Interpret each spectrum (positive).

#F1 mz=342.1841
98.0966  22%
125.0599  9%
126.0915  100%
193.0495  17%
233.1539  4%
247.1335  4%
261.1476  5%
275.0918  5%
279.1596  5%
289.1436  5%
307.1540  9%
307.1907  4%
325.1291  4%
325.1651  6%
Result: By mass alone: 126.0915 C7H12NO+, 125.0599 C7H9O2+, 98.0966 C6H12N+. No confident formula. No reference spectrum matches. Retention 431 s.

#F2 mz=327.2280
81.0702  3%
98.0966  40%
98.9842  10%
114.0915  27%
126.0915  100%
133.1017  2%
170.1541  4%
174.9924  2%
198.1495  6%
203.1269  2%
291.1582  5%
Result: Ranked ion formulas (unconfirmed): C17H31N2O4+, score 0.63. If C17H31N2O4+: fragments: 198.1495 C11H20NO2+, 170.1541 C10H20NO+, 126.0915 C7H12NO+, 114.0915 C6H12NO+, 98.0966 C6H12N+. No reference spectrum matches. Retention 446 s.

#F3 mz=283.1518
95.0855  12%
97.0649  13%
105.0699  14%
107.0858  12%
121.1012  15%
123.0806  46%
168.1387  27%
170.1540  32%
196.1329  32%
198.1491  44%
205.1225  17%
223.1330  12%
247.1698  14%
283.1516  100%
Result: By mass alone: 121.1012 C9H13+, 107.0858 C8H11+, 105.0699 C8H9+, 97.0649 C6H9O+, 95.0855 C7H11+. No confident formula. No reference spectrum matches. Retention 457 s.

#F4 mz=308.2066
89.0599  33% <C4H9O2+>
101.0599  20% <C5H9O2+>
101.0962  5% <C6H13O+>
107.0704  15% <C4H11O3+>
111.0442  14% <C6H7O2+ (loss of C8H23NO4)>
117.0912  6% <C6H13O2+ (loss of C8H17NO4)>
129.0548  7% <C6H9O3+ (loss of C8H21NO3)>
145.1225  22% <C8H17O2+ (loss of C6H13NO4)>
155.0705  28% <C8H11O3+ (loss of C6H19NO3)>
163.1331  59% <C8H19O3+ (loss of C6H11NO3)>
173.0811  100%
217.1074  10%
255.1592  8% <C14H23O4+ (loss of 2 H2O + NH3)>
273.1718  4%
Result: The ion is C14H30NO6+. Confidence 1.00. Retention 461 s.

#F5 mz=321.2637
83.0858  21% <C6H11+>
89.0599  100%
95.0856  6% <C7H11+>
97.1014  41% <C7H13+>
98.0966  8%
107.0705  7% <C4H11O3+>
111.1170  7% <C8H15+>
121.1013  4% <C9H13+>
126.0914  31%
133.0862  29%
151.0968  75% <C6H15O4+ (loss of C11H22O)>
163.1115  10% <C11H15O+ (loss of C6H22O4)>
303.1953  4%
321.2645  10% <C17H37O5+ (precursor)>
Result: Tentatively 2-[2-[2-(2-nonoxyethoxy)ethoxy]ethoxy]ethanol, CCCCCCCCCOCCOCCOCCOCCO or a related isomer (C17H36O5, [M+H]+). Confidence 0.52. Retention 495 s.

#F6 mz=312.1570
133.1013  2%
136.0734  17% <C6H11NNaO+ (loss of C11H12O2)>
147.1169  3%
163.1480  3%
189.1639  5% <C14H21+ (loss of C3H2NNaO3)>
199.0730  100% <C11H12NaO2+ (loss of C6H11NO)>
203.1796  4% <C15H23+ (loss of C2NNaO3)>
221.1901  4%
249.1851  52%
267.1957  5%
312.1571  95% <C17H23NNaO3+ (precursor)>
Result: Ion formula probably C17H23NNaO3+. Confidence 0.55. Retention 546 s.

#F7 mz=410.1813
93.0703  67% <C7H9+>
95.0497  55% <C6H7O+>
95.0857  78% <C7H11+>
109.1020  56% <C8H13+>
119.0861  53% <C9H11+>
133.1007  48% <C10H13+>
147.0809  58% <C10H11O+>
149.0605  57% <C9H9O2+>
149.0963  62% <C10H13O+>
151.1124  52% <C10H15O+>
375.2171  61%
375.2570  64%
392.2973  100%
393.1874  55%
Result: Ion formula probably C20H28NO8+. This spectrum alone may not be enough to confirm it. Confidence 0.61. Retention 549 s.

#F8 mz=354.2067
93.0698  10% <C7H9+>
98.0965  44% <C6H12N+>
114.0914  67% <C6H12NO+>
126.0914  100% <C7H12NO+>
147.0443  17% <C9H7O2+>
163.0752  11% <C10H11O2+ (loss of C12H17NO)>
241.1226  44% <C16H17O2+ (loss of C6H11NO)>
273.1283  16% <C20H17O+ (loss of C2H11NO2)>
273.1841  10%
291.1953  12%
301.1799  16% <C19H25O3+ (loss of C3H3N)>
319.1895  18%
336.2688  65%
354.2063  30% <C22H28NO3+ (precursor)>
Result: Ion formula probably C22H28NO3+. This spectrum alone may not be enough to confirm it. Confidence 0.60. Retention 561 s.

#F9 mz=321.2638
81.0700  2%
83.0857  38% <C6H11+>
87.0442  13% <C4H7O2+>
89.0598  91%
95.0857  3%
97.1013  76% <C7H13+>
103.0755  3%
107.0703  5% <C4H11O3+>
111.1169  15% <C8H15+>
133.0860  31%
151.0967  100% <C6H15O4+ (loss of C11H22O)>
163.0967  2%
Result: Likely formula C17H36O5 ([M+H]+, ion C17H37O5+). Confidence 0.99. Retention 565 s.
Possible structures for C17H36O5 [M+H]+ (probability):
  11-[2-[2-(2-hydroxyethoxy)ethoxy]ethoxy]undecan-1-ol, OCCCCCCCCCCCOCCOCCOCCO, p=6%
  1-[2-[2-(2-hydroxyethoxy)ethoxy]ethoxy]undecan-2-ol, CCCCCCCCCC(O)COCCOCCOCCO, p=5%
  something else, p=89%

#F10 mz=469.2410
81.0701  4% <C6H9+>
95.0855  5% <C7H11+>
107.0857  4% <C8H11+>
109.0654  5% <C7H9O+>
109.1011  4% <C8H13+>
133.1014  5% <C10H13+>
135.1174  4% <C10H15+>
137.0963  4% <C9H13O+>
169.1590  40% <C11H21O+>
170.1623  41%
185.9721  4%
243.1373  5%
323.8806  4%
469.2415  100% <C22H38NaO9+ (precursor)>
Result: Likely formula C22H38O9 ([M+Na]+, ion C22H38NaO9+). This scan alone may not settle the call. Confidence 0.87. Retention 566 s.

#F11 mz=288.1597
85.0650  3%
88.0758  19% <C4H10NO+>
95.0856  5% <C7H11+ (loss of C10H11NO3)>
98.0965  36% <C6H12N+ (loss of C11H10O3)>
106.0863  33% <C4H12NO2+ (loss of C13H10O)>
114.0915  5% <C6H12NO+ (loss of C11H10O2)>
126.0914  100% <C7H12NO+ (loss of C10H10O2)>
175.0755  27% <C11H11O2+ (loss of C6H11NO)>
175.1118  3%
221.1540  5% <C14H21O2+ (loss of C3HNO)>
226.2170  4%
227.2004  10%
270.1575  10%
270.1889  5%
Result: Likely formula C17H21NO3 ([M+H]+, ion C17H22NO3+). Confidence 0.73. Retention 596 s.

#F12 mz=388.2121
81.0702  2%
95.0856  3%
105.0336  16% <C7H5O+>
127.1120  2%
133.0284  4%
133.0648  7% <C9H9O+>
149.0600  100% <C9H9O2+>
161.0605  3%
161.0963  99% <C11H13O+>
163.0756  10% <C10H11O2+>
211.0967  19% <C11H15O4+ (loss of C11H15NO)>
226.1803  6% <C13H24NO2+ (loss of C9H6O3)>
270.2068  2%
Result: Ion formula probably C22H30NO5+. This spectrum alone may not be enough to confirm it. Confidence 0.57. Retention 609 s.

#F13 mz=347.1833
83.0493  17% <C5H7O+>
101.0598  88% <C5H9O2+>
111.0441  100% <C6H7O2+>
126.0550  27%
129.0547  99% <C6H9O3+>
147.0653  78% <C6H11O4+>
155.0705  41% <C8H11O3+ (loss of C10H17NaO2)>
168.1020  17%
173.0810  69% <C8H13O4+ (loss of C10H15NaO)>
187.1526  22%
217.1072  99% <C10H17O5+ (loss of C8H11Na)>
235.0710  35%
270.2431  16%
347.1841  63% <C18H28NaO5+ (precursor)>
Result: Ion formula probably C18H28NaO5+. Another ion of the same compound would help confirm this. Confidence 0.68. Retention 611 s.

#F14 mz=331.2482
81.0701  75% <C6H9+>
83.0856  51% <C6H11+>
93.0699  53% <C7H9+>
95.0857  99% <C7H11+>
97.1012  52% <C7H13+>
98.9843  100%
107.0855  60% <C8H11+>
109.1012  69% <C8H13+>
111.0441  68% <C6H7O2+>
121.1013  55% <C9H13+>
129.0548  46% <C6H9O3+>
143.0704  52% <C7H11O3+ (loss of C11H24O2)>
149.1326  62% <C11H17+ (loss of C7H18O5)>
313.2181  67%
Result: Likely formula C18H34O5 ([M+H]+, ion C18H35O5+). Confidence 0.81. Retention 614 s.

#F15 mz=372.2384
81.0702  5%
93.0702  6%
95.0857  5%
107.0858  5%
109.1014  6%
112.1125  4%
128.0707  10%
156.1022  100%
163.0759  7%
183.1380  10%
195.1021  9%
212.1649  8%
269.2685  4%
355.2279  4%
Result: Ranked ion formulas (unconfirmed): C19H34NO6+, score 0.87. If C19H34NO6+: main product ions: 212.1649 C12H22NO2+, 195.1021 C11H15O3+, 183.1380 C11H19O2+, 163.0759 C10H11O2+, 156.1022 C8H14NO2+, 109.1014 C8H13+, 107.0858 C8H11+, 95.0857 C7H11+, 93.0702 C7H9+, 81.0702 C6H9+. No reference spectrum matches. Retention 615 s.

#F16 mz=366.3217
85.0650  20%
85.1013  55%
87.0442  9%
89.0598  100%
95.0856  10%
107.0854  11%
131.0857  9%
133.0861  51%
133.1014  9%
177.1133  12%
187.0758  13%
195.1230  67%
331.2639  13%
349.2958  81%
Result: Losses from the precursor: NH3 to 349.2958. By mass alone: 133.1014 C10H13+, 133.0861 C6H13O3+, 131.0857 C10H11+, 107.0854 C8H11+, 95.0856 C7H11+, 89.0598 C4H9O2+, 87.0442 C4H7O2+, 85.1013 C6H13+, 85.0650 C5H9O+. Commonly read as 133.0861 (polyethylene glycol unit), 89.0598 (polyethylene glycol unit), though other structures fit. No confident formula. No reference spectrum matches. Retention 628 s.

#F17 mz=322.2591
85.1014  16% <C6H13+>
87.0442  100% <C4H7O2+>
89.0599  23% <C4H9O2+>
95.0856  2%
133.0860  9% <C6H13O3+ (loss of C10H23NO2)>
151.0967  26% <C6H15O4+ (loss of C10H21NO)>
157.1227  5% <C9H17O2+ (loss of C7H19NO3)>
193.1072  4%
281.1936  4%
287.2000  3%
305.2118  2%
305.2687  12%
Result: Ion formula probably C16H36NO5+. Confidence 0.66. Retention 628 s.

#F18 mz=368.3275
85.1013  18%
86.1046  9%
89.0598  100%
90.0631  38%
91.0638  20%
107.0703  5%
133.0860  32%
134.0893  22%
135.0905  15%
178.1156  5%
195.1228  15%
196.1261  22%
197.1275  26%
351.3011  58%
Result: Ion formula probably C21H42N3O2+. Retention 644 s.

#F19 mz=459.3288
85.1013  3% <C6H13+>
89.0599  12% <C4H9O2+>
90.0632  2%
121.0649  10% <C8H9O+>
122.0682  5%
133.0860  7% <C6H13O3+>
134.0894  2%
165.0913  5% <C10H13O2+>
166.0953  3%
292.2355  3%
315.1812  6%
316.1840  10%
442.3235  5%
459.3298  100% <C23H48NaO7+ (precursor)>
Result: Likely formula C23H48O7 ([M+Na]+, ion C23H48NaO7+). Another ion of the same compound would help confirm this. Confidence 0.80. Retention 645 s.

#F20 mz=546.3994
85.1014  24% <C6H13+>
87.0442  11% <C4H7O2+>
89.0599  100%
121.0649  37% <C8H9O+>
133.0860  69%
147.0807  11% <C10H11O+>
165.0912  25% <C10H13O2+>
177.1124  18%
209.1175  12% <C12H17O3+>
247.2059  26% <C17H27O+>
291.2322  36% <C19H31O2+>
335.2585  9%
403.2331  20% <C20H35O8+ (loss of C9H21N)>
529.3740  20% <C29H53O8+ (loss of NH3)>
Result: Tentatively CCCCCCCCCc1ccc(OCCOCCOCCOCCOCCOCCOCCO)cc1 or a related isomer (C29H52O8, [M+NH4]+). Likely class: Benzene and substituted derivatives. Confidence 0.52. Retention 646 s.
Possible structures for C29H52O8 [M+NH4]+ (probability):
  CCCCCCCCCc1ccc(OCCOCCOCCOCCOCCOCCOCCO)cc1, p=22%
  CCCCCCC(C)(C)c1ccc(OCCOCCOCCOCCOCCOCCOCCO)cc1, p=18%
  something else, p=60%

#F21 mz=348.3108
81.0701  8% <C6H9+>
85.1013  7% <C6H13+>
87.0443  19% <C4H7O2+>
89.0599  75%
133.0859  21%
145.1222  15% <C8H17O2+>
151.0967  100% <C6H15O4+ (loss of C13H27N)>
167.0859  24%
168.0892  28%
169.0924  19%
171.1384  7% <C10H19O2+ (loss of C9H23NO2)>
305.2687  19% <C17H37O4+ (loss of C2H5N)>
307.2103  8%
331.2309  9%
Result: Ion formula probably C19H42NO4+. Confidence 0.62. Retention 646 s.
Possible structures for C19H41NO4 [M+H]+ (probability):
  2-[2-[2-(2-undecoxyethoxy)ethoxy]ethoxy]ethanamine, CCCCCCCCCCCOCCOCCOCCOCCN, p=14%
  something else, p=86%

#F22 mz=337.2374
81.0701  10% <C6H9+>
83.0857  13% <C6H11+>
85.1015  11% <C6H13+>
89.0599  83%
90.0629  20%
95.0855  10% <C7H11+>
109.1013  9% <C8H13+>
133.0859  15%
151.0967  93% <C6H15O4+ (loss of C14H18)>
152.1002  51%
201.1633  13% <C15H21+ (loss of C5H12O4)>
219.1744  12% <C15H23O+ (loss of C5H10O3)>
221.1540  100% <C14H21O2+ (loss of C6H12O2)>
263.1434  10%
Result: Likely formula C20H32O4 ([M+H]+, ion C20H33O4+). Confidence 0.84. Retention 658 s.

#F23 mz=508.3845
83.0495  3%
85.1016  3%
89.0599  7% <C4H9O2+>
111.0441  9% <C6H7O2+>
115.0754  4%
129.0549  3%
143.0707  4%
151.1121  2%
155.0705  28% <C8H11O3+>
173.0812  6% <C8H13O4+>
187.0967  100% <C9H15O4+>
217.1073  4%
305.1600  14%
349.2959  2%
Result: Tentatively CCCCCCCCCCCCOCCOCCOCCOCCOC(=O)CCCCC(=O)O or a related isomer (C26H50O8, [M+NH4]+). Likely class: Fatty Acyls. Confidence 0.52. Retention 673 s.

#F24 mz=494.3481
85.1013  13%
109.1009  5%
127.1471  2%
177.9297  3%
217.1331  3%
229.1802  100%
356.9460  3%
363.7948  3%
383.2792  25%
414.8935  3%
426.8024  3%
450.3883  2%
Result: Ranked ion formulas (unconfirmed): C28H48NO6+, score 0.79. Top candidate: [M+H]+ of C28H47NO6. If C28H48NO6+: main product ions: 383.2792 C22H39O5+, 229.1802 C13H25O3+, 109.1009 C8H13+, 85.1013 C6H13+. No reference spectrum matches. Retention 688 s.

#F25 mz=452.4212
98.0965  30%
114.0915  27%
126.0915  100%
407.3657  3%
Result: Ranked ion formulas (unconfirmed): C27H54N3O2+, score 0.66. Top candidate: [M+H]+ of C27H53N3O2. If C27H54N3O2+: fragment formulas: 126.0915 C7H12NO+, 114.0915 C6H12NO+, 98.0965 C6H12N+. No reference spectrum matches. Retention 704 s.

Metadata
Source given for the study: environmental samples
MS platform: Q Exactive
Setting: coral reef
Material: reef water dissolved organic matter
Dataset: Moorea2021 Diel PearlJam Recharge
Tags: Coral reefs, DOM
